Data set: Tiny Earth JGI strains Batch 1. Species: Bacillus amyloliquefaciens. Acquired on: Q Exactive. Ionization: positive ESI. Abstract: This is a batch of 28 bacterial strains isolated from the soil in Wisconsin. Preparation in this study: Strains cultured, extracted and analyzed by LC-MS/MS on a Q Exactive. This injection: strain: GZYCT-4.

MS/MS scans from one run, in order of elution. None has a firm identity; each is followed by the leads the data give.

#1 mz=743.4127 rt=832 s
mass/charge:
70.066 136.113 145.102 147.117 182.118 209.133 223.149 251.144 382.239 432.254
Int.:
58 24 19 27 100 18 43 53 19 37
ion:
[C4H8N+] [C9H14N+] [C11H13+] [C11H15+] [C10H16NO2+] [C16H17+] [C17H19+] [C18H19O+] [C24H32NO3+] [C28H34NO3+]
Assignment: [M+H]+ of C40H58N2O11; a weak lead is CC(C=CC=CC=CCNC(=O)C(CC(C)C)OC1OC(CO)C(O)C(O)C1O)=CC=CC=C(C)C(O)CC(=O)NC(C)=CC=CC=CC(C)C(=O)O or something close to it. (p = 0.52).
Chance of each structure for C40H58N2O11 [M+H]+: CC(C=CC=CC=CCNC(=O)C(CC(C)C)OC1OC(CO)C(O)C(O)C1O)=CC=CC=C(C)C(O)CC(=O)NC(C)=CC=CC=CC(C)C(=O)O (0.35); CC(C=CC=CC=CCNC(=O)C(O)CC(C)C)=CC=CC=C(C)C(O)CC(=O)NC(C)=CC=CC=CC(C)C(=O)OC1OC(CO)C(O)C(O)C1O (0.08); none of these (0.57)

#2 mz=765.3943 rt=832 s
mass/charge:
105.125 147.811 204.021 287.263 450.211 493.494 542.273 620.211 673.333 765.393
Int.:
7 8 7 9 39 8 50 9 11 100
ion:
- - - - [C21H33NNaO8+] - - - [C33H50N2NaO11+ loss of C7H8] [precursor]
Assignment: [M+Na]+ of C40H58N2O11; a weak lead is CC(C=CC=CC=CCNC(=O)C(CC(C)C)OC1OC(CO)C(O)C(O)C1O)=CC=CC=C(C)C(O)CC(=O)NC(C)=CC=CC=CC(C)C(=O)O or something close to it. Another ion of the same compound would help confirm this. (p = 0.51)

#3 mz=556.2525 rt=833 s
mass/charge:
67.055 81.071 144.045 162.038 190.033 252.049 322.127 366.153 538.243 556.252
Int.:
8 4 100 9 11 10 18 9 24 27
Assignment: Mass differences fit H2O to 538.243. No confident formula. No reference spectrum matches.
